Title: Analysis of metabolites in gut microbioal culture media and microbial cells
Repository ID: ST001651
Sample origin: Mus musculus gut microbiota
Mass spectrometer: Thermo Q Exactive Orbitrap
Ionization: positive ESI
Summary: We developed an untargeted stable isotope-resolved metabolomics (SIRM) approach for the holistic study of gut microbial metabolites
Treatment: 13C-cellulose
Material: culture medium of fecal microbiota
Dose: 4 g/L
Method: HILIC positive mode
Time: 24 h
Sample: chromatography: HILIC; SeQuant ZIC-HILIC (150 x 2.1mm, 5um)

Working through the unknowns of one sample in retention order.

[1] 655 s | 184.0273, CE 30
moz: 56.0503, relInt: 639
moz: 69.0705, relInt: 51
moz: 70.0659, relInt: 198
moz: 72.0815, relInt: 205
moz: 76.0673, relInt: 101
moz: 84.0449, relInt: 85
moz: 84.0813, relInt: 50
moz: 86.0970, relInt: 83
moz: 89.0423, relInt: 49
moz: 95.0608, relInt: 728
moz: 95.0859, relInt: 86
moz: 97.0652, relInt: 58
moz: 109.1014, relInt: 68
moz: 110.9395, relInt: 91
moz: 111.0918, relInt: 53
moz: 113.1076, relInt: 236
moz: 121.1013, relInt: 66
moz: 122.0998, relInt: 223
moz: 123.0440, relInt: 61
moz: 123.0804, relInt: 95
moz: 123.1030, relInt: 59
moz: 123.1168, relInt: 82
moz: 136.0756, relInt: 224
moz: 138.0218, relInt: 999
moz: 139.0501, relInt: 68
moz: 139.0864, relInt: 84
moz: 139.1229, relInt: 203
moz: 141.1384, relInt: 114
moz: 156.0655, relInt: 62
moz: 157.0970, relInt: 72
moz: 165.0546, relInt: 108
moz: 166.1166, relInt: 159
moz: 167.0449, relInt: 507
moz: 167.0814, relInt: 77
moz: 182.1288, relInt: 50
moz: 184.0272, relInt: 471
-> Ion C4H10NO5S+, likely [M+H]+ of C4H9NO5S; structure open. The spectrum may be mixed.

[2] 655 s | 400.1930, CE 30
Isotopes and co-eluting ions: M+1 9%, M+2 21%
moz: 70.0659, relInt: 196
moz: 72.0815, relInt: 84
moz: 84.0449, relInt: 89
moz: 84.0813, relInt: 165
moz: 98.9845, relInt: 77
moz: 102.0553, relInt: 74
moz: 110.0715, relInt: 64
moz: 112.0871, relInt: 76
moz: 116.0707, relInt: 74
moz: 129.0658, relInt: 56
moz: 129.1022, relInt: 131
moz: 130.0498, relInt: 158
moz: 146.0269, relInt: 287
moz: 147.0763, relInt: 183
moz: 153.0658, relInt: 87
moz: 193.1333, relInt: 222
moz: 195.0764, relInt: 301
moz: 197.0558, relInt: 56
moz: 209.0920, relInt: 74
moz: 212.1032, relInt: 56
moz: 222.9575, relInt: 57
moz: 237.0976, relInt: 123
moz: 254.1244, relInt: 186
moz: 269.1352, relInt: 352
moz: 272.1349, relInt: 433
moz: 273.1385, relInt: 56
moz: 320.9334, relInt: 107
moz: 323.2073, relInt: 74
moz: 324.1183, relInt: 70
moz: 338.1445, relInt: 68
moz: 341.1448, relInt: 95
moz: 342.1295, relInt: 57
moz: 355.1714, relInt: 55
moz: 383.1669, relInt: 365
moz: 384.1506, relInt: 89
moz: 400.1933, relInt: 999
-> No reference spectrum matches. Candidate ion formulas, none certain: C14H30N3O10+ 0.48. Precursor loses NH3 to 383.1669, CH3NO to 355.1714. By mass alone: 147.0763 C5H11N2O3+, 130.0498 C5H8NO3+, 129.0658 C5H9N2O2+, 116.0707 C5H10NO2+, 102.0553 C4H8NO2+, 84.0813 C5H10N+, 84.0449 C4H6NO+, 72.0815 C4H10N+, 70.0659 C4H8N+. Commonly read as 84.0813 (lysine or pipecolate immonium), 84.0449 (glutamate or glutamine fragment), 70.0659 (proline immonium), though other structures fit.

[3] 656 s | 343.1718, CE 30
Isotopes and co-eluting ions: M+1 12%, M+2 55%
moz: 60.0564, relInt: 22
moz: 70.0658, relInt: 21, id: C4H8N+
moz: 90.0554, relInt: 26, id: C3H8NO2+
moz: 112.0871, relInt: 16, id: C5H10N3+
moz: 115.0867, relInt: 23, id: C5H11N2O+
moz: 125.0709, relInt: 20, id: C6H9N2O+
moz: 129.1022, relInt: 19, id: C6H13N2O+
moz: 144.0653, relInt: 19, id: C6H10NO3+
moz: 152.0817, relInt: 30, id: C7H10N3O+
moz: 153.0657, relInt: 155, id: C7H9N2O2+
moz: 156.0766, relInt: 17, id: C6H10N3O2+
moz: 167.0813, relInt: 25, id: C8H11N2O2+
moz: 194.0922, relInt: 37, id: C9H12N3O2+
moz: 195.0761, relInt: 335, id: C9H11N2O3+
moz: 195.0870, relInt: 68, id: C8H11N4O2+
moz: 196.0795, relInt: 28
moz: 209.0919, relInt: 100, id: C10H13N2O3+
moz: 212.1029, relInt: 16, id: C9H14N3O3+
moz: 226.1183, relInt: 64, id: C10H16N3O3+
moz: 237.0978, relInt: 152, id: C10H13N4O3+
moz: 238.1016, relInt: 17
moz: 244.1287, relInt: 17, id: C10H18N3O4+ loss of C3H5N3O
moz: 251.1133, relInt: 18, id: C11H15N4O3+ loss of C2H8N2O2
moz: 254.1243, relInt: 25, id: C10H16N5O3+ loss of C3H7NO2
moz: 255.1083, relInt: 19, id: C10H15N4O4+ loss of C3H8N2O
moz: 272.1348, relInt: 194, id: C10H18N5O4+ loss of C3H5NO
moz: 273.1386, relInt: 25
moz: 280.1401, relInt: 28, id: C12H18N5O3+ loss of CH5NO2
moz: 283.1395, relInt: 87, id: C12H19N4O4+ loss of CH4N2O
moz: 284.1235, relInt: 356
moz: 285.1272, relInt: 49
moz: 298.1508, relInt: 17, id: C12H20N5O4+ loss of CH3NO
moz: 308.1349, relInt: 18, id: C13H18N5O4+ loss of H2O + NH3
moz: 326.1453, relInt: 247, id: C13H20N5O5+ loss of NH3
moz: 327.1483, relInt: 34
moz: 343.1718, relInt: 999, id: C13H23N6O5+ precursor
-> Ion formula probably C13H23N6O5+. (p = 0.59)

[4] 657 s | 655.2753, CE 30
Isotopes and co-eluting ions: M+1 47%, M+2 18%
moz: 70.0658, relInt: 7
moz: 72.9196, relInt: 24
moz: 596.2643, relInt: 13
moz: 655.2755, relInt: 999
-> Ion formula probably C36H39N4O8+.

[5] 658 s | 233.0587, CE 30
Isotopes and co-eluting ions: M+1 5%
moz: 60.0451, relInt: 127, id: C2H6NO+
moz: 70.0658, relInt: 206, id: C4H8N+
moz: 72.0815, relInt: 425, id: C4H10N+
moz: 74.0243, relInt: 890, id: C2H4NO2+
moz: 79.0548, relInt: 141, id: C6H7+
moz: 84.0448, relInt: 70, id: C4H6NO+
moz: 84.0813, relInt: 818, id: C5H10N+
moz: 86.0969, relInt: 156, id: C5H12N+
moz: 88.0220, relInt: 166, id: C3H6NS+
moz: 88.0398, relInt: 185, id: C3H6NO2+
moz: 97.0652, relInt: 138, id: C6H9O+
moz: 100.0760, relInt: 170, id: C5H10NO+
moz: 102.0826, relInt: 142
moz: 107.0494, relInt: 214, id: C7H7O+
moz: 110.0714, relInt: 124
moz: 112.0732, relInt: 61
moz: 125.0598, relInt: 149, id: C7H9O2+
moz: 129.1021, relInt: 143, id: C6H13N2O+
moz: 129.9958, relInt: 177, id: C4H4NO2S+
moz: 130.0862, relInt: 201, id: C6H12NO2+
moz: 134.0599, relInt: 75, id: C8H8NO+ loss of H5NO3S
moz: 141.0001, relInt: 118, id: C6H5O2S+ loss of C2H8N2O2
moz: 144.1018, relInt: 819
moz: 144.9929, relInt: 519
moz: 146.0268, relInt: 199, id: C5H8NO2S+ loss of C3H5NO2
moz: 152.0701, relInt: 259, id: C8H10NO2+ loss of H3NO2S
moz: 152.9910, relInt: 171
moz: 158.0269, relInt: 226, id: C6H8NO2S+ loss of C2H5NO2
moz: 176.0010, relInt: 999, id: C5H6NO4S+ loss of C3H7N
moz: 180.0650, relInt: 190
moz: 186.0758, relInt: 62, id: C8H12NO4+ loss of HNS
moz: 188.0374, relInt: 150, id: C7H10NO3S+ loss of CH3NO
moz: 188.0735, relInt: 69
moz: 198.0758, relInt: 383
moz: 215.0845, relInt: 67
moz: 216.0861, relInt: 64
-> Ion formula probably C8H13N2O4S+. Another ion of the same compound would help confirm this. (p = 0.90)

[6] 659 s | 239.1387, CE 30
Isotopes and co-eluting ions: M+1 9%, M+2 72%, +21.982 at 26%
moz: 56.0503, relInt: 229, id: C3H6N+
moz: 57.0708, relInt: 57, id: C4H9+
moz: 70.0658, relInt: 82, id: C4H8N+
moz: 72.0815, relInt: 61, id: C4H10N+
moz: 73.0291, relInt: 201, id: C3H5O2+
moz: 84.0813, relInt: 270, id: C5H10N+
moz: 102.0554, relInt: 67, id: C4H8NO2+
moz: 105.0008, relInt: 102
moz: 108.0810, relInt: 50, id: C7H10N+
moz: 110.0714, relInt: 85
moz: 120.0115, relInt: 108
moz: 122.0270, relInt: 46
moz: 122.9392, relInt: 240
moz: 125.0710, relInt: 46, id: C6H9N2O+
moz: 132.0114, relInt: 67
moz: 133.0763, relInt: 65, id: C8H9N2+
moz: 151.1227, relInt: 53, id: C9H15N2+ loss of C3H4O3
moz: 151.9834, relInt: 134
moz: 165.1384, relInt: 65, id: C10H17N2+ loss of C2H2O3
moz: 171.1127, relInt: 49, id: C8H15N2O2+ loss of C4H4O
moz: 176.1069, relInt: 66, id: C11H14NO+ loss of CH5NO2
moz: 182.0976, relInt: 74
moz: 193.1333, relInt: 999, id: C11H17N2O+ loss of CH2O2
moz: 194.1173, relInt: 58, id: C11H16NO2+ loss of CH3NO
moz: 194.1367, relInt: 128
moz: 195.1126, relInt: 60, id: C10H15N2O2+ loss of C2H4O
moz: 206.0921, relInt: 78
moz: 209.1281, relInt: 330, id: C11H17N2O2+ loss of CH2O
moz: 212.1278, relInt: 178, id: C11H18NO3+ loss of HCN
moz: 220.1334, relInt: 89
moz: 221.1280, relInt: 427, id: C12H17N2O2+ loss of H2O
moz: 222.1319, relInt: 62
moz: 223.1190, relInt: 135
moz: 223.1439, relInt: 50
moz: 237.1595, relInt: 53
moz: 239.1387, relInt: 737, id: C12H19N2O3+ precursor
-> Ion formula probably C12H19N2O3+. (p = 0.65)

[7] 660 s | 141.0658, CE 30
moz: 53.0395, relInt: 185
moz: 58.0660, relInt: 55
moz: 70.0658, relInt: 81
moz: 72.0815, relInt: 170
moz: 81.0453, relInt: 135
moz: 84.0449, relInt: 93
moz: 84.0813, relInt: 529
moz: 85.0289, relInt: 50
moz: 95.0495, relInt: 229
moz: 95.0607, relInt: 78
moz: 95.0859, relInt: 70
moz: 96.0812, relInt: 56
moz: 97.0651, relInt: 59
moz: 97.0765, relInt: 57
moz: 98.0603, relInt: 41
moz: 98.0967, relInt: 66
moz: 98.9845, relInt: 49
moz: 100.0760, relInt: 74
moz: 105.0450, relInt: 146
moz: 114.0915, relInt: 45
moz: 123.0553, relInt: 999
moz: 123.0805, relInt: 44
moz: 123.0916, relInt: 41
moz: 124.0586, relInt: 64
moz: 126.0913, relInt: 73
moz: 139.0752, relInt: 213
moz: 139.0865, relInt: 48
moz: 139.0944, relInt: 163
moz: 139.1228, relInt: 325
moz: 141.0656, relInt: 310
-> Ion C6H9N2O2+, likely [M+H]+ of C6H8N2O2; structure open. The spectrum may be mixed.

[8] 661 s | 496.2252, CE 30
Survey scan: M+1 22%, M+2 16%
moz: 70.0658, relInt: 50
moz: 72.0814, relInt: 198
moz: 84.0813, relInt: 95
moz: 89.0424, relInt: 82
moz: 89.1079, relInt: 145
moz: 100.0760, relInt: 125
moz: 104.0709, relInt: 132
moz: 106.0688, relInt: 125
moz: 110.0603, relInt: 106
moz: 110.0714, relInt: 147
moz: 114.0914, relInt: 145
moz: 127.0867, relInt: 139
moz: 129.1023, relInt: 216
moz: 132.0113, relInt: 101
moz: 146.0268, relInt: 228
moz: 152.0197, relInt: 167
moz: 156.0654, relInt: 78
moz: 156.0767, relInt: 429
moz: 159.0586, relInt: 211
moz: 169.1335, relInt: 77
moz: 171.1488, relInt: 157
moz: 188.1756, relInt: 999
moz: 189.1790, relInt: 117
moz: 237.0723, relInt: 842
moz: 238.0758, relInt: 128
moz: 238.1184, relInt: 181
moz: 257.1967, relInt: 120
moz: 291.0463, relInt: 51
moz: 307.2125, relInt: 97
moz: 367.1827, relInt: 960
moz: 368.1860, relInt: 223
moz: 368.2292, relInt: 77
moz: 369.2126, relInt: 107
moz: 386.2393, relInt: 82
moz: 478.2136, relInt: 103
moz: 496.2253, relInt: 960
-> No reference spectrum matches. No formula scored well. Precursor loses C5H7NO3 to 367.1827. By mass alone: 156.0767 C6H10N3O2+, 104.0709 C4H10NO2+, 100.0760 C5H10NO+, 89.1079 C4H13N2+, 84.0813 C5H10N+, 72.0814 C4H10N+.
